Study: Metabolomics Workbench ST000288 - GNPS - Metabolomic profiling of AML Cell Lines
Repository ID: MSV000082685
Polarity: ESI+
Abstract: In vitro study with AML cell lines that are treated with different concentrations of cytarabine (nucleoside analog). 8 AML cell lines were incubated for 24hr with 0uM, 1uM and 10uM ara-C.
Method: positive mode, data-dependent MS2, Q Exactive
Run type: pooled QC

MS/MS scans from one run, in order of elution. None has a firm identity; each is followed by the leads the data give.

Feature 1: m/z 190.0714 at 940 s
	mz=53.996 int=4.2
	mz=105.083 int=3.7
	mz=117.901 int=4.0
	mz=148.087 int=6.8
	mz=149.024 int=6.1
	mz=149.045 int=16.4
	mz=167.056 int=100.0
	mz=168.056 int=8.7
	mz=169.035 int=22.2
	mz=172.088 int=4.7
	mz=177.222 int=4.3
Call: Likely siloxane background ion.

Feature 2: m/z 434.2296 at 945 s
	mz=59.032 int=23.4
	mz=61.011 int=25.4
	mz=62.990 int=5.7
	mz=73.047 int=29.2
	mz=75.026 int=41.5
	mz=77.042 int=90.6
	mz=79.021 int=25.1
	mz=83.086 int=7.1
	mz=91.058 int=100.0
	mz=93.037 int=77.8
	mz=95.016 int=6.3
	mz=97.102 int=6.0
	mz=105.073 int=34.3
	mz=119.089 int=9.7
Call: Candidate ion formulas, none certain: C23H36N3OS2+ 0.41.

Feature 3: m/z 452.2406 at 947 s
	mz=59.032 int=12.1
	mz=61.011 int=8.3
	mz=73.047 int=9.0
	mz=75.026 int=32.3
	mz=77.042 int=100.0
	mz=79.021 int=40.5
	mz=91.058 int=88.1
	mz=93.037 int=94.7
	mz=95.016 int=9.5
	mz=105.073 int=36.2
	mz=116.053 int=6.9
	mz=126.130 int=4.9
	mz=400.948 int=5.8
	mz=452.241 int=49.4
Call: Candidate ion formulas, none certain: C23H38N3O2S2+ 0.53. The first would be C23H37N3O2S2 as [M+H]+. If C23H38N3O2S2+: fragment formulas: 105.073 C5H13S+, 93.037 C3H9OS+, 91.058 C4H11S+, 79.021 C2H7OS+, 77.042 C3H9S+, 75.026 C3H7S+.

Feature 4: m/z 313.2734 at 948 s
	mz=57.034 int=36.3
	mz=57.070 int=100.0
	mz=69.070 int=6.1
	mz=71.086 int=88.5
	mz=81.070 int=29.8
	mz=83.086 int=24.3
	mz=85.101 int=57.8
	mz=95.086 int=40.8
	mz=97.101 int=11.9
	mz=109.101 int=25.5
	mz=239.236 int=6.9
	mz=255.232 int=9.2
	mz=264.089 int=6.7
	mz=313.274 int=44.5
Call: Probably MG 16:0, C19H38O4, as [M+H-H2O]+.

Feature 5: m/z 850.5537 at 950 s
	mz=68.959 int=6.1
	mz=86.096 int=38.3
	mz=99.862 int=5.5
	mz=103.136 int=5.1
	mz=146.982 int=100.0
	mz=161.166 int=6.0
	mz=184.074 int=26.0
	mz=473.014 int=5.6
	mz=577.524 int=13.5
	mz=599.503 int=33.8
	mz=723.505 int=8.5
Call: Not annotated.

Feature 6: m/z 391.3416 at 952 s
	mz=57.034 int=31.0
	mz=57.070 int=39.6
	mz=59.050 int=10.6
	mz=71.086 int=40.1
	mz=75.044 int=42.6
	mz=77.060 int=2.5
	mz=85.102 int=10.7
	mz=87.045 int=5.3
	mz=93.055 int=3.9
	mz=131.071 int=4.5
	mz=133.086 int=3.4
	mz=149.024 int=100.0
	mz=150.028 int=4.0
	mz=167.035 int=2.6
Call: Assigned ions: 75.044 C3H7O2+, 71.086 C5H11+, 57.070 C4H9+. The ion is C22H47O5+. Likely class: Glycerolipids.

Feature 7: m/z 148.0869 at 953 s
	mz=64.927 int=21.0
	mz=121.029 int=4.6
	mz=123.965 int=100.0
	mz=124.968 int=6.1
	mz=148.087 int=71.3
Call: Likely inorganic or metal-containing ion.

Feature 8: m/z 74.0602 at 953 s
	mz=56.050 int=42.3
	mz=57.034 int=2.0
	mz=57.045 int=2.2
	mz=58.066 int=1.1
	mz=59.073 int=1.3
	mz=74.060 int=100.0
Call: Main product ions: 57.034 C3H5O+, 56.050 C3H6N+. Likely formula C3H7NO ([M+H]+, ion C3H8NO+).
Ranked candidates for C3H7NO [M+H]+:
Aminoacetone, CC(=O)CN, p=0.24
Acetone oxime, CC(C)=NO, p=0.06
N-Methylacetamide, CNC(C)=O, p=0.03
3-Aminopropanal, NCCC=O, p=0.03
other, p=0.64

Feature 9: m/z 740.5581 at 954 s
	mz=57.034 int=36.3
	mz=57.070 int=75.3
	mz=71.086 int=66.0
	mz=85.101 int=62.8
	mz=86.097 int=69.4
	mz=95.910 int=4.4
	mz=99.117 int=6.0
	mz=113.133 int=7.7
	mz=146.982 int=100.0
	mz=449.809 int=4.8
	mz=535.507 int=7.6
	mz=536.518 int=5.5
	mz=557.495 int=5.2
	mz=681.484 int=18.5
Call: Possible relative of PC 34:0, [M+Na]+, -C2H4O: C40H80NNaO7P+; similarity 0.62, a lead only. Candidate ion formulas, none certain: C40H80NNaO7P+ 0.33. Losses from the precursor: C3H9N to 681.484.

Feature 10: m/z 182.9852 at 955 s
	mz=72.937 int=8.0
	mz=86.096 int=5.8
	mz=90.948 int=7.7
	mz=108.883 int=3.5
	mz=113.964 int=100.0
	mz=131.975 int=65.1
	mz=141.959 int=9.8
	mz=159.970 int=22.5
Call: Likely inorganic or metal-containing ion.

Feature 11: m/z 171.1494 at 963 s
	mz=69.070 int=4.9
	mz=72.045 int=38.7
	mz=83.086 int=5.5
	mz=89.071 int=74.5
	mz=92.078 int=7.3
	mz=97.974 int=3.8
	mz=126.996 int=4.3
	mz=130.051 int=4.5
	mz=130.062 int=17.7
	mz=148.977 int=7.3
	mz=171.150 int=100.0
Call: Fragment formulas: 89.071 C3H9N2O+, 72.045 C3H6NO+. Likely formula C9H18N2O ([M+H]+, ion C9H19N2O+).
Ranked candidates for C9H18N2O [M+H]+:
3-Cyclohexyl-1,1-dimethylurea, CN(C)C(=O)NC1CCCCC1, p=0.24
other, p=0.76

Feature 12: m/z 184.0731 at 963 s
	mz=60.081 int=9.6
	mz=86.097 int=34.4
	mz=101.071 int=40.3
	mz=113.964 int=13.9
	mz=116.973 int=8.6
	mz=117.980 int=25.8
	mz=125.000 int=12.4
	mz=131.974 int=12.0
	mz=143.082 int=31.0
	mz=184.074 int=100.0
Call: Peaks explained: 125.000 C2H6O4P+, 86.097 C5H12N+, 60.081 C3H10N+. The ion is C5H15NO4P+.

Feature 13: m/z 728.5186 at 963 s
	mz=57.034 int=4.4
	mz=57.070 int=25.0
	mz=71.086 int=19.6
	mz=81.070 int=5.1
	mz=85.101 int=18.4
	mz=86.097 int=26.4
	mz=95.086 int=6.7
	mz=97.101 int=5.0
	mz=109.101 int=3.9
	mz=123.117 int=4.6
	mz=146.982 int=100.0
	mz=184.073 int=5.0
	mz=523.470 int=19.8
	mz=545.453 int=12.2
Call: Main product ions: 523.470 C31H64NaO4+, 146.982 C2H5NaO4P+, 86.097 C5H12N+, 57.070 C4H9+. Likely formula C38H76NO8P ([M+Na]+, ion C38H76NNaO8P+). Likely class: Glycerophospholipids.

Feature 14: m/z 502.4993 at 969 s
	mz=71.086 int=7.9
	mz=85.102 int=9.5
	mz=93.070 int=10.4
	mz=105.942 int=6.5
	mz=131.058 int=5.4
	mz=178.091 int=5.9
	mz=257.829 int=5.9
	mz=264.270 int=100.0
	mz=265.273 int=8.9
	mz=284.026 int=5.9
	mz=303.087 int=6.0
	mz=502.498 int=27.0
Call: Assigned ions: 264.270 C18H34N+, 93.070 C7H9+. Likely formula C34H67NO3 ([M+H-2H2O]+, ion C34H64NO+).

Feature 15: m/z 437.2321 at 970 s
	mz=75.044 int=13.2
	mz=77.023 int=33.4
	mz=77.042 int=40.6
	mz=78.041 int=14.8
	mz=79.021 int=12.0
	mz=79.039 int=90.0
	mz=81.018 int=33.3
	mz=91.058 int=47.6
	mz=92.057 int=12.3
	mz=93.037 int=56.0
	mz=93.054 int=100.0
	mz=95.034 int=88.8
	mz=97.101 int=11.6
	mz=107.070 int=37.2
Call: No annotation.

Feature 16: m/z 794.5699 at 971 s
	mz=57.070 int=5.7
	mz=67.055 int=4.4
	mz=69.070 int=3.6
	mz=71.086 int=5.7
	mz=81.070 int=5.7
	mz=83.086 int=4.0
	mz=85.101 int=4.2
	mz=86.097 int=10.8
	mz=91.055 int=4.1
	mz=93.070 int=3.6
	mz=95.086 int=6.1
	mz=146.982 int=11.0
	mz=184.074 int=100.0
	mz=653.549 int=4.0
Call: Fragment formulas: 184.074 C5H15NO4P+, 95.086 C7H11+, 86.097 C5H12N+. Best ion formula, uncertain: C45H81NO8P+.

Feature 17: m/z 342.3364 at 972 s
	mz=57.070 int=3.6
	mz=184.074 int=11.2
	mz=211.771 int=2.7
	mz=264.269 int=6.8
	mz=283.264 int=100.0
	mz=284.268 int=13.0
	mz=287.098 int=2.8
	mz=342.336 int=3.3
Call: Assigned ions: 283.264 C18H35O2+, 264.269 C18H34N+. Tentatively hexadecanoylcholine, CCCCCCCCCCCCCCCC(=O)OCC[N+](C)(C)C or a related isomer (C21H44NO2, [M]+). Likely class: Organonitrogen compounds.
Ranked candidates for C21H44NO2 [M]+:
hexadecanoylcholine, CCCCCCCCCCCCCCCC(=O)OCC[N+](C)(C)C, p=0.66
other, p=0.34

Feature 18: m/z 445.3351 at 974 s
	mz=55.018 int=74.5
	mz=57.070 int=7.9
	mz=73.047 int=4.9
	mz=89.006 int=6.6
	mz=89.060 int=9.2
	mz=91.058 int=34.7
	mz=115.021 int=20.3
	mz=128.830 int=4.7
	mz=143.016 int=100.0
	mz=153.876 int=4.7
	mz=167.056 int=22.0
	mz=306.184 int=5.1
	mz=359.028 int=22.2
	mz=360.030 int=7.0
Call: Peaks explained: 143.016 C6H7O2S+, 55.018 C3H3O+. Tentatively methyl 3-(3-octadecoxy-3-oxopropyl)sulfanylpropanoate, CCCCCCCCCCCCCCCCCCOC(=O)CCSCCC(=O)OC or a related isomer (C25H48O4S, [M+H]+). Likely class: Carboxylic acids and derivatives.
Ranked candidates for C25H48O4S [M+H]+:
methyl 3-(3-octadecoxy-3-oxopropyl)sulfanylpropanoate, CCCCCCCCCCCCCCCCCCOC(=O)CCSCCC(=O)OC, p=0.67
other, p=0.33

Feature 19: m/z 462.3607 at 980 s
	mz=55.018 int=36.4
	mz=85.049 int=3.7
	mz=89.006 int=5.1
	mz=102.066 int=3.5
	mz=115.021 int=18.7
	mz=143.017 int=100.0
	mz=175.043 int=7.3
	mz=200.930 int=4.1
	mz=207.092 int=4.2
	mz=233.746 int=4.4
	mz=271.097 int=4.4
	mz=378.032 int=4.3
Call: Fragments: 143.017 C6H7O2S+, 55.018 C3H3O+. Best ion formula, uncertain: C25H52NO4S+.
Ranked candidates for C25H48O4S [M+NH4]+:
methyl 3-(3-octadecoxy-3-oxopropyl)sulfanylpropanoate, CCCCCCCCCCCCCCCCCCOC(=O)CCSCCC(=O)OC, p=0.50
other, p=0.50

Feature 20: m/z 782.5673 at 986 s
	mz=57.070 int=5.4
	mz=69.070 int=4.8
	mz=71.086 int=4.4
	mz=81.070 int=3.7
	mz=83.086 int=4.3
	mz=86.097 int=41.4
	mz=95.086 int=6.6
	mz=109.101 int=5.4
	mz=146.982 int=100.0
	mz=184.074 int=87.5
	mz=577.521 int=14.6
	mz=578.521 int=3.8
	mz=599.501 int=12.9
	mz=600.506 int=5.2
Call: Peaks explained: 577.521 C37H69O4+, 146.982 C2H5NaO4P+, 86.097 C5H12N+. Likely formula C42H82NO8P ([M+Na]+, ion C42H82NNaO8P+). Likely class: Glycerophospholipids.

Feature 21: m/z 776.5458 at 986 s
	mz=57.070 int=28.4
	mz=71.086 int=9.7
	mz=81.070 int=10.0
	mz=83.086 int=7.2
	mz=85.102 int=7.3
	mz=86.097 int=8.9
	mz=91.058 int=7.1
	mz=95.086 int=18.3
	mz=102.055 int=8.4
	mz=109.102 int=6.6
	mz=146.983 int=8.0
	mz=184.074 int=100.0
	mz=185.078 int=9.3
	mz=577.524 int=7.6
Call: Assigned ions: 184.074 C5H15NO4P+, 95.086 C7H11+, 57.070 C4H9+. A weak lead: PS 35:1, C41H78NO10P, [M+H]+.

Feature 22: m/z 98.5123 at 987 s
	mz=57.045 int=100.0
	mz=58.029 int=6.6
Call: No confident match or formula.

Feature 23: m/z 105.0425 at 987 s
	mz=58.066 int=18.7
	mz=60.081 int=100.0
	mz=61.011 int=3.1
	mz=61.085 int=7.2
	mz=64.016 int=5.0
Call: No confident match or formula.

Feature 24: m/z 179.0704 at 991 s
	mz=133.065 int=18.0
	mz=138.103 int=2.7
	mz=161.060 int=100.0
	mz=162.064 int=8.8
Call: Assigned ions: 161.060 C10H9O2+, 133.065 C9H9O+. [M+H]+ of C10H10O3; best candidate, uncertain: 4-Methoxycinnamic acid, COc1ccc(C=CC(=O)O)cc1. Likely class: Cinnamic acids and derivatives.
Ranked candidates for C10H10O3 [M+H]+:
4-Methoxycinnamic acid, COc1ccc(C=CC(=O)O)cc1, p=0.68
other, p=0.32

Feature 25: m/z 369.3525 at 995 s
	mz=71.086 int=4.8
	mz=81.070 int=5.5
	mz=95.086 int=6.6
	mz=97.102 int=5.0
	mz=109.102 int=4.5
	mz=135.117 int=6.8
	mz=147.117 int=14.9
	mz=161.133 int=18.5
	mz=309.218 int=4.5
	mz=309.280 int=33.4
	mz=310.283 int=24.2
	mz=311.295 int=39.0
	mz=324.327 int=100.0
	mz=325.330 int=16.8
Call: No confident match or formula.

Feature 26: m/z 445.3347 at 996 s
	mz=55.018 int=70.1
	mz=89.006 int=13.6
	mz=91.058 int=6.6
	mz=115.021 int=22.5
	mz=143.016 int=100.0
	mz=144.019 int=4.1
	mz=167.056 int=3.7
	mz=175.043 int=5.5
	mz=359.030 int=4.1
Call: Tentatively methyl 3-(3-octadecoxy-3-oxopropyl)sulfanylpropanoate, CCCCCCCCCCCCCCCCCCOC(=O)CCSCCC(=O)OC or a related isomer (C25H48O4S, [M+H]+). Likely class: Carboxylic acids and derivatives.
Ranked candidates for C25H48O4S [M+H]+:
methyl 3-(3-octadecoxy-3-oxopropyl)sulfanylpropanoate, CCCCCCCCCCCCCCCCCCOC(=O)CCSCCC(=O)OC, p=0.68
other, p=0.32

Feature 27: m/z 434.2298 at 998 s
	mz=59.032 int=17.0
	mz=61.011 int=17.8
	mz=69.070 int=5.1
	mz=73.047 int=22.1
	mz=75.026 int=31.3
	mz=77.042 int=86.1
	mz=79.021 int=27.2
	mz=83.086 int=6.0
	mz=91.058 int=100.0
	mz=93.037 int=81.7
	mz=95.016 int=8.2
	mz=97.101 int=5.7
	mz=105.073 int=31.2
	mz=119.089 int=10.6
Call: Unknown.

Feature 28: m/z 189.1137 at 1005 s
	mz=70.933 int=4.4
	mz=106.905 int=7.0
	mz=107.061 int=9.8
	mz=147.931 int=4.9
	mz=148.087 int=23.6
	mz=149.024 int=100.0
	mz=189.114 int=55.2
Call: Best ion formula, uncertain: C10H13N4+. This spectrum alone may not be enough to confirm it. Some main peaks are unassigned, so the spectrum may be mixed.

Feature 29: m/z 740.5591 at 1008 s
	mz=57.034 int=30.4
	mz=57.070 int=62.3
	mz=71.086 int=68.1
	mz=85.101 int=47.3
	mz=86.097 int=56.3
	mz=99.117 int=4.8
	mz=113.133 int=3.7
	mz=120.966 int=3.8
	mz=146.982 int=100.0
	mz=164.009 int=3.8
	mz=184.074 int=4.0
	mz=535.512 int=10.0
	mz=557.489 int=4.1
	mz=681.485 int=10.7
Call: Peaks explained: 146.982 C2H5NaO4P+, 71.086 C5H11+, 57.070 C4H9+. Probably PC O-32:1, C40H80NO7P, as [M+Na]+.
